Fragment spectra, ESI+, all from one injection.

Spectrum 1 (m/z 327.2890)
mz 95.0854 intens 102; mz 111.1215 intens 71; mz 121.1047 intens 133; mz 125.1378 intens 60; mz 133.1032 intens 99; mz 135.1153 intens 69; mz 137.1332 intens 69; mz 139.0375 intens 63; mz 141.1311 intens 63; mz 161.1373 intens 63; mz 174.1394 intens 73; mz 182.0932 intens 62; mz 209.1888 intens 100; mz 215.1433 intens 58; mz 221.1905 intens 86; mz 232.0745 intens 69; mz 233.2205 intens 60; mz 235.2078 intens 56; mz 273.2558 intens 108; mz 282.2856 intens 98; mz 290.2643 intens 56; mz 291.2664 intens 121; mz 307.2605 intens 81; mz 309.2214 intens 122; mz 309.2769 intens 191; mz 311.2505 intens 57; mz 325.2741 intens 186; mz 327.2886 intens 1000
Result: The ion is C20H39O3+. tR 7.4 min.

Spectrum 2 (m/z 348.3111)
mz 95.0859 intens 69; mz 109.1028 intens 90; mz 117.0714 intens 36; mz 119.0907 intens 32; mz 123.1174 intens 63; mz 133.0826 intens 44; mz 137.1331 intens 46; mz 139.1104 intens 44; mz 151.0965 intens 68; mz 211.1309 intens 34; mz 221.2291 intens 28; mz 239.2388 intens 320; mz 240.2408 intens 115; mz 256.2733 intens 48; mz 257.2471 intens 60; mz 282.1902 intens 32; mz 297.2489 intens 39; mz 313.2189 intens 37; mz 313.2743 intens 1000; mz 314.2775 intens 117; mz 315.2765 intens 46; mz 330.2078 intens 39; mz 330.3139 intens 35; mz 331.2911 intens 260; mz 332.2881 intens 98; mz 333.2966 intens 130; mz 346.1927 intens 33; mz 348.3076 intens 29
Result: The ion is C19H42NO4+. A better scan would help confirm this. tR 7.4 min.
Peak formulas, by exact mass: m/z 95.0859 C7H11+; m/z 123.1174 C9H15+; m/z 137.1331 C10H17+; m/z 151.0965 C6H15O4+ (loss of C13H27N); m/z 257.2471 C16H33O2+ (loss of C3H9NO2); m/z 313.2743 C19H37O3+ (loss of H2O + NH3); m/z 348.3076 C19H42NO4+ precursor

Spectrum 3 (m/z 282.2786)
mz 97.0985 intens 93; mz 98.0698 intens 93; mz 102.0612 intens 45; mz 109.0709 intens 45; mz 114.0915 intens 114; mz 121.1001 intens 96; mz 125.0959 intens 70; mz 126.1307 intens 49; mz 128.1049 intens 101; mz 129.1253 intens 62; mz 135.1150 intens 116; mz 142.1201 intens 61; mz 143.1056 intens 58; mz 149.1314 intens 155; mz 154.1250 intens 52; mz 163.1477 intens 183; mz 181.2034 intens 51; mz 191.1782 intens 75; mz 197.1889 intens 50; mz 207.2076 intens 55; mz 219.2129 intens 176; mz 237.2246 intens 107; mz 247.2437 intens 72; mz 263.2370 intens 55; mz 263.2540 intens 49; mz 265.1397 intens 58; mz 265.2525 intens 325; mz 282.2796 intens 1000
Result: C18H36NO+; most likely C18H35NO as [M+H]+. No structure assigned. tR 7.5 min.

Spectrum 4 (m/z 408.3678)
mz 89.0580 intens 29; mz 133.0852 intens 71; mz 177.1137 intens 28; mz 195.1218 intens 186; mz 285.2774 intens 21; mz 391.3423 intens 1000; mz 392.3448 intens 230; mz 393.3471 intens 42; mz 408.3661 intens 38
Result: Tentatively 2-[2-[2-(2-tetradecoxyethoxy)ethoxy]ethoxy]ethanol, CCCCCCCCCCCCCCOCCOCCOCCOCCO or a related isomer (C22H46O5, [M+NH4]+). Class: Organooxygen compounds. tR 7.6 min.
Peak formulas, by exact mass: m/z 195.1218 C8H19O5+; m/z 391.3423 C22H47O5+ (loss of NH3); m/z 408.3661 C22H50NO5+ precursor
Structure candidates for C22H46O5 [M+NH4]+, most likely first: 2-[2-[2-(2-tetradecoxyethoxy)ethoxy]ethoxy]ethanol, CCCCCCCCCCCCCCOCCOCCOCCOCCO, p=62%; something else, p=38%

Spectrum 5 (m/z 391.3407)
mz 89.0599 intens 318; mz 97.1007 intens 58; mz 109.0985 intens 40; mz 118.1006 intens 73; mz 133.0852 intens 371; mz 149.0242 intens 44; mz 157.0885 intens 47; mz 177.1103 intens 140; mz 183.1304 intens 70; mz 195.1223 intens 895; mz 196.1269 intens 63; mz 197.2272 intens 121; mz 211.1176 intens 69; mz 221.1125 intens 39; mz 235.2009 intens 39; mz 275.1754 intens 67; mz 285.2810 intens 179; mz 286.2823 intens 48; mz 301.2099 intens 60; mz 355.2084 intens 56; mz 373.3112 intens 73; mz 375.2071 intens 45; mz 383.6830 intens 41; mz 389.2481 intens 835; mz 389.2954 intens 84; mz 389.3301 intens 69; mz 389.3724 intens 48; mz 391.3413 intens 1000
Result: C22H47O5+; most likely C22H46O5 as [M+H]+. No structure assigned. tR 7.6 min.
Peak formulas, by exact mass: m/z 97.1007 C7H13+; m/z 195.1223 C8H19O5+ (loss of C14H28); m/z 197.2272 C14H29+ (loss of C8H18O5); m/z 391.3413 C22H47O5+ precursor
Structure candidates for C22H46O5 [M+H]+, most likely first: 2-[2-[2-(2-tetradecoxyethoxy)ethoxy]ethoxy]ethanol, CCCCCCCCCCCCCCOCCOCCOCCOCCO, p=38%; 2-[2-[2-(2-tetradecan-6-yloxyethoxy)ethoxy]ethoxy]ethanol, CCCCCCCCC(CCCCC)OCCOCCOCCOCCO, p=8%; 2-[2-[2-(2-tetradecan-7-yloxyethoxy)ethoxy]ethoxy]ethanol, CCCCCCCC(CCCCCC)OCCOCCOCCOCCO, p=6%; 1-[2-[2-[2-(2-heptoxyethoxy)ethoxy]ethoxy]ethoxy]heptane, CCCCCCCOCCOCCOCCOCCOCCCCCCC, p=4%; 1-[2-[2-[2-(2-hexoxyethoxy)ethoxy]ethoxy]ethoxy]octane, CCCCCCCCOCCOCCOCCOCCOCCCCCC, p=4%; something else, p=40%

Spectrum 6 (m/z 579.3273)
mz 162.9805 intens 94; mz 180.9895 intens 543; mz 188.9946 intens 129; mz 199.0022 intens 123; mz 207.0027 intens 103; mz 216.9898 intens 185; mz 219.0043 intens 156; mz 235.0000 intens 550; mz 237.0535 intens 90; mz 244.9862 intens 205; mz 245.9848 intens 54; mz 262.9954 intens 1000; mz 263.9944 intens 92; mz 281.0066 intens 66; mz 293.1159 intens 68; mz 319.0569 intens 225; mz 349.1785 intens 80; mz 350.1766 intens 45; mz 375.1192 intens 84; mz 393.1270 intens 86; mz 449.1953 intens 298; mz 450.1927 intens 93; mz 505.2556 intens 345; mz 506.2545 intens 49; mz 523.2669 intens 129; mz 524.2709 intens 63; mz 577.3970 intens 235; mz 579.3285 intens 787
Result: Tentative composition C28H52O10P+. tR 7.7 min.
Peak formulas, by exact mass: m/z 180.9895 C4H6O6P+; m/z 188.9946 C6H6O5P+; m/z 216.9898 C7H6O6P+; m/z 219.0043 C7H8O6P+; m/z 235.0000 C7H8O7P+; m/z 244.9862 C8H6O7P+; m/z 349.1785 C16H30O6P+; m/z 449.1953 C20H34O9P+ (loss of C8H18O); m/z 505.2556 C24H42O9P+ (loss of C4H10O); m/z 523.2669 C24H44O10P+ (loss of C4H8); m/z 579.3285 C28H52O10P+ precursor

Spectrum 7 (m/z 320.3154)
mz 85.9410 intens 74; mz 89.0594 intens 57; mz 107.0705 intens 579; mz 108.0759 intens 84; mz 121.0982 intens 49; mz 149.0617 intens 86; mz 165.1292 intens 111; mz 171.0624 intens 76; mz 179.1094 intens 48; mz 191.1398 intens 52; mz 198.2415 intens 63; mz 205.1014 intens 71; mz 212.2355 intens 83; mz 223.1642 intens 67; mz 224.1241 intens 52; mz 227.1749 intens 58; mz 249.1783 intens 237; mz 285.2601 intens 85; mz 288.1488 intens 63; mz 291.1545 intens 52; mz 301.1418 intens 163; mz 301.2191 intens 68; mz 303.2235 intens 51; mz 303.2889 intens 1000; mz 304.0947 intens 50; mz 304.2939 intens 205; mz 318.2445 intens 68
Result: Tentative composition C18H42NO3+. tR 7.7 min.
Peak formulas, by exact mass: m/z 107.0705 C4H11O3+; m/z 303.2889 C18H39O3+ (loss of NH3)
Structure candidates for C18H38O3 [M+NH4]+, most likely first: 2-(2-tetradecoxyethoxy)ethanol, CCCCCCCCCCCCCCOCCOCCO, p=21%; something else, p=79%

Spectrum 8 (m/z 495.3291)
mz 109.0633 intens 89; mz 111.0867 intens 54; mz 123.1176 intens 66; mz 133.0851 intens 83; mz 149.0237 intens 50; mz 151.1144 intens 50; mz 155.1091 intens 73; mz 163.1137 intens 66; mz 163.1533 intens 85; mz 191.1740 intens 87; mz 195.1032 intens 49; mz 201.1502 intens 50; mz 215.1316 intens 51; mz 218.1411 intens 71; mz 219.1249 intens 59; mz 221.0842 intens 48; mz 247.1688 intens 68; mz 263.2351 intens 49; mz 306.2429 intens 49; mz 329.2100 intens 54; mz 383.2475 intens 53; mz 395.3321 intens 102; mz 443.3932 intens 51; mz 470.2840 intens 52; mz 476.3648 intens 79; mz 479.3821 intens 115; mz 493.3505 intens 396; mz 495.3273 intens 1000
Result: By mass alone: 123.1176 C9H15+. tR 7.8 min.

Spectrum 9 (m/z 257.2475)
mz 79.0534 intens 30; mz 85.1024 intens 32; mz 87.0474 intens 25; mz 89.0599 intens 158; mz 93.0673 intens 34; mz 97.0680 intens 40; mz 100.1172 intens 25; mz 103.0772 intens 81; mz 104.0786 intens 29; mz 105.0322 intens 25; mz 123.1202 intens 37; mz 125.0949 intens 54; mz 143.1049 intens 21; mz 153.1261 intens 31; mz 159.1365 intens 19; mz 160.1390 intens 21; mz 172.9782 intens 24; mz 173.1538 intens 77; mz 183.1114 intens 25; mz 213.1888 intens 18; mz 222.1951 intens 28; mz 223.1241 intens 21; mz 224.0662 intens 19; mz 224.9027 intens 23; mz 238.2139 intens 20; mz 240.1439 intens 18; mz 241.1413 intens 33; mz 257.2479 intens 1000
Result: The ion is C16H33O2+. Possibly formed in the source. tR 7.9 min.

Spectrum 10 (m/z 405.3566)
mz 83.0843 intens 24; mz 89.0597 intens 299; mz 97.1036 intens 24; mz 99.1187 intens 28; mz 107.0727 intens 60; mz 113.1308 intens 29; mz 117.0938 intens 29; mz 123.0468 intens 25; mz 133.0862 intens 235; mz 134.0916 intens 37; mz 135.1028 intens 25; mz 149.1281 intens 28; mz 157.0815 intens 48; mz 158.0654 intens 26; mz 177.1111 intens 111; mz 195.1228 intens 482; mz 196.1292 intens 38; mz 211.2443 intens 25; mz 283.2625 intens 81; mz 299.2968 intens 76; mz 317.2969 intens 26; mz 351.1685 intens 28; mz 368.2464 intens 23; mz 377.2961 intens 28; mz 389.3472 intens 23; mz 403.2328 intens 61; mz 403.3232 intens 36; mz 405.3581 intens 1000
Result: C23H49O5+; most likely C23H48O5 as [M+H]+. No structure assigned. A better scan would help confirm this. tR 8.0 min.
Peak formulas, by exact mass: m/z 83.0843 C6H11+; m/z 195.1228 C8H19O5+; m/z 405.3581 C23H49O5+ precursor
Structure candidates for C23H48O5 [M+H]+, most likely first: 2-[2-[2-(2-pentadecoxyethoxy)ethoxy]ethoxy]ethanol, CCCCCCCCCCCCCCCOCCOCCOCCOCCO, p=30%; 1-[2-[2-[2-(2-heptoxyethoxy)ethoxy]ethoxy]ethoxy]octane, CCCCCCCCOCCOCCOCCOCCOCCCCCCC, p=5%; 1-[2-[2-[2-(2-pentoxyethoxy)ethoxy]ethoxy]ethoxy]decane, CCCCCCCCCCOCCOCCOCCOCCOCCCCC, p=5%; 2-[2-[2-(4-tridecoxybutoxy)ethoxy]ethoxy]ethanol, CCCCCCCCCCCCCOCCCCOCCOCCOCCO, p=5%; 2-[2-[2-(2-pentadecan-8-yloxyethoxy)ethoxy]ethoxy]ethanol, CCCCCCCC(CCCCCCC)OCCOCCOCCOCCO, p=4%; something else, p=51%

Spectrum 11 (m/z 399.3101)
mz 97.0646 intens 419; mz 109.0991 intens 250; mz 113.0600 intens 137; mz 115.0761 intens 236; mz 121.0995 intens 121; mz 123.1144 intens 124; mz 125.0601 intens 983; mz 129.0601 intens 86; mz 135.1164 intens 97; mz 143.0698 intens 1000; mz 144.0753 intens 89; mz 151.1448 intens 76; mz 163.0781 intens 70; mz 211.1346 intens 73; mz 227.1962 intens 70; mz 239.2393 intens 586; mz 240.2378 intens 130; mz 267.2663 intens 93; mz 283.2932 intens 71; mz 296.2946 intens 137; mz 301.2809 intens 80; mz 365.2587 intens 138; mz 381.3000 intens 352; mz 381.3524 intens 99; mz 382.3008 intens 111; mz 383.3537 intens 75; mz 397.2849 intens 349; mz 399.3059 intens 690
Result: Neutral losses: H2O to 381.3000. By mass alone: 135.1164 C10H15+, 115.0761 C6H11O2+. tR 8.0 min.

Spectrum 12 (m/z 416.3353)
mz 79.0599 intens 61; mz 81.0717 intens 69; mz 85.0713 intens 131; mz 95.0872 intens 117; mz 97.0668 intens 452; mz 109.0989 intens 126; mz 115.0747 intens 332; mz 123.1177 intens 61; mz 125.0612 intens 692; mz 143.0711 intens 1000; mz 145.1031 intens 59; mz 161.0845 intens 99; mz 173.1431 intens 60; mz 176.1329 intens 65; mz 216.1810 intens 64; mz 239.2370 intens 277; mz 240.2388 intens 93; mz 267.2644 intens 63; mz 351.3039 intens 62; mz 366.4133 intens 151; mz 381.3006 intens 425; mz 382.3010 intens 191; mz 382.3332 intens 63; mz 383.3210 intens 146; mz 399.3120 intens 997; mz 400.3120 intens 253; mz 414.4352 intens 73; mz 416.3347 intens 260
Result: Tentative composition C23H46NO5+. A better scan would help confirm this. tR 8.0 min.
Peak formulas, by exact mass: m/z 115.0747 C6H11O2+; m/z 123.1177 C9H15+; m/z 143.0711 C7H11O3+; m/z 239.2370 C16H31O+ (loss of C7H15NO4); m/z 381.3006 C23H41O4+ (loss of H2O + NH3); m/z 399.3120 C23H43O5+ (loss of NH3); m/z 416.3347 C23H46NO5+ precursor

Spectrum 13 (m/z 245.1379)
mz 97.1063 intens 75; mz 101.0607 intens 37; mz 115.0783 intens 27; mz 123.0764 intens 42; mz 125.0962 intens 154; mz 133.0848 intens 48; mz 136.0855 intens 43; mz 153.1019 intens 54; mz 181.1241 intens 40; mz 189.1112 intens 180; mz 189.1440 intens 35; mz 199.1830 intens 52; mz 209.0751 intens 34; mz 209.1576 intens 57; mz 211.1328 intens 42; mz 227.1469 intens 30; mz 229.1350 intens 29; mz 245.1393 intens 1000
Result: Tentative composition C12H21O5+. A better scan would help confirm this. tR 8.1 min.

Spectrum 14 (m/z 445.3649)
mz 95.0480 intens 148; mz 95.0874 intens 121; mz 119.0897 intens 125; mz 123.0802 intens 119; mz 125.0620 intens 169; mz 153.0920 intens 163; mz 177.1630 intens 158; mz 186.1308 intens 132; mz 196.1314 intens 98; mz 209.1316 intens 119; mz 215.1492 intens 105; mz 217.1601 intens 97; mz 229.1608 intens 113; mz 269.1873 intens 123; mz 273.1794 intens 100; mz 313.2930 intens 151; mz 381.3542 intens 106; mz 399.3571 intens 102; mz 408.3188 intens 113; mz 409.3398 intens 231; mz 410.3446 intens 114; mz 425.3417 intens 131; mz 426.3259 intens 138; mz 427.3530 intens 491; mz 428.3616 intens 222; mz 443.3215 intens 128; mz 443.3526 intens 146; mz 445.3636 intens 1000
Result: Tentative composition C29H49O3+. A better scan would help confirm this. tR 8.1 min.

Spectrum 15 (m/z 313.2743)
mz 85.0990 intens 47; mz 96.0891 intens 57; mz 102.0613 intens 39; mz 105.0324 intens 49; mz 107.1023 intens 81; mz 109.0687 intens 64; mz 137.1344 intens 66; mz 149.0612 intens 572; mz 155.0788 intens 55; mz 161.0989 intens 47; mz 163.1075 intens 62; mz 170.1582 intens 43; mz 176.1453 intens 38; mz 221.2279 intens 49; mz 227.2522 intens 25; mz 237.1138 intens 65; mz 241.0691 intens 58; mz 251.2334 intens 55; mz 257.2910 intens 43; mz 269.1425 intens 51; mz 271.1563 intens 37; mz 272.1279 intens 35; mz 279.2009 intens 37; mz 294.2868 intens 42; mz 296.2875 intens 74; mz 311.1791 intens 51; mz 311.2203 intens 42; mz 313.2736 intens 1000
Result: The ion is C19H37O3+. Possibly formed in the source. tR 8.1 min.

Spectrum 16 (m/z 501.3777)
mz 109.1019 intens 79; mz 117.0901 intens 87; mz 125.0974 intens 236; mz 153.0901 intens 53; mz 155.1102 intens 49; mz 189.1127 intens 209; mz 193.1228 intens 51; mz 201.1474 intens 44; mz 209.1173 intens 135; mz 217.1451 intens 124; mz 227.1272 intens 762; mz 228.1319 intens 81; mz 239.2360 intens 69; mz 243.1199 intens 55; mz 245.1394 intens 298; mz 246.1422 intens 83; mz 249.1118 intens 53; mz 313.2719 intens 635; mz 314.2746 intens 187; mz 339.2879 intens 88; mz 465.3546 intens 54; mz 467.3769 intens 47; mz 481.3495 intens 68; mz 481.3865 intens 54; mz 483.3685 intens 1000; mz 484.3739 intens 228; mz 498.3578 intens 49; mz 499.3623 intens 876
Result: Tentative composition C28H53O7+. tR 8.2 min.
Peak formulas, by exact mass: m/z 109.1019 C8H13+; m/z 117.0901 C6H13O2+; m/z 153.0901 C9H13O2+; m/z 189.1127 C9H17O4+; m/z 193.1228 C12H17O2+; m/z 201.1474 C11H21O3+; m/z 209.1173 C12H17O3+; m/z 227.1272 C12H19O4+; m/z 239.2360 C16H31O+; m/z 245.1394 C12H21O5+; m/z 249.1118 C14H17O4+; m/z 313.2719 C19H37O3+ (loss of C9H16O4); m/z 339.2879 C21H39O3+ (loss of C7H14O4); m/z 465.3546 C28H49O5+ (loss of 2 H2O); m/z 483.3685 C28H51O6+ (loss of H2O)

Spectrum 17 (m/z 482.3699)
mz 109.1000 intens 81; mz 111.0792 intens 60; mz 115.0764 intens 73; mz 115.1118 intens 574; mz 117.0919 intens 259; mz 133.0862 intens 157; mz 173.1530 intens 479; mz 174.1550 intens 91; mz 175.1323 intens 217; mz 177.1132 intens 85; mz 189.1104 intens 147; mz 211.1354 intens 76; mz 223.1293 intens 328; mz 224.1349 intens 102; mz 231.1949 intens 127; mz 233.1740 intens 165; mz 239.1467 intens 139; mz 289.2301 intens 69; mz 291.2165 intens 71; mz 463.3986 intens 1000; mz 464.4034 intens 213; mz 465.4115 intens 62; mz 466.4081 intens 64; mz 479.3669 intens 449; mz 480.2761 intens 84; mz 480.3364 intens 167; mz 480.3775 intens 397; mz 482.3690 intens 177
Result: By mass alone: 117.0919 C6H13O2+, 115.0764 C6H11O2+. tR 8.2 min.

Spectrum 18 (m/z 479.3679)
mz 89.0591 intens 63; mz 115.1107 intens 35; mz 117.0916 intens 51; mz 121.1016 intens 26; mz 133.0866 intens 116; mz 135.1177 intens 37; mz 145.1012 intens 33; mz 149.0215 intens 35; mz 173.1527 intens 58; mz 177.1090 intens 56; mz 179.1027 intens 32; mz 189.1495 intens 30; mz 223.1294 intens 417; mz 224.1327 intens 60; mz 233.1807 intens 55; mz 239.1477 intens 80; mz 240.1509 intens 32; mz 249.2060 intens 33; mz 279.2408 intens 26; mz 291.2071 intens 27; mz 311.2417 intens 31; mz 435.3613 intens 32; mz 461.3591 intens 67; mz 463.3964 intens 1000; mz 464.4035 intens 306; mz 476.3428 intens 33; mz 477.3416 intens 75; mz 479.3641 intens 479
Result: By mass alone: 133.0866 C6H13O3+, 117.0916 C6H13O2+, 89.0591 C4H9O2+. tR 8.2 min.

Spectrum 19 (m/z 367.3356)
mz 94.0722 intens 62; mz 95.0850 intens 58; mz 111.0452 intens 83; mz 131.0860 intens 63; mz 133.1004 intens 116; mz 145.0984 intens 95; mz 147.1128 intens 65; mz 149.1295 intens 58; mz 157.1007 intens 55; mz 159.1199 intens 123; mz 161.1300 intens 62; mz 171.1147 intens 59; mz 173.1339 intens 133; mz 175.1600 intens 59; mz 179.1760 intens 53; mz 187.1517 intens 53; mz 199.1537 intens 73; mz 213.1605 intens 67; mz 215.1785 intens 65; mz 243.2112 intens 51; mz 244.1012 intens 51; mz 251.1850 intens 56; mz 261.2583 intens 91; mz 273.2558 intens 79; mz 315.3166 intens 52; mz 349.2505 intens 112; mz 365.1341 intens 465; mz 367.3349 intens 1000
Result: Tentative composition C27H43+. A better scan would help confirm this. tR 8.3 min.

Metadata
Study organism: Homo sapiens
Mass spectrometer: maXis
Preparation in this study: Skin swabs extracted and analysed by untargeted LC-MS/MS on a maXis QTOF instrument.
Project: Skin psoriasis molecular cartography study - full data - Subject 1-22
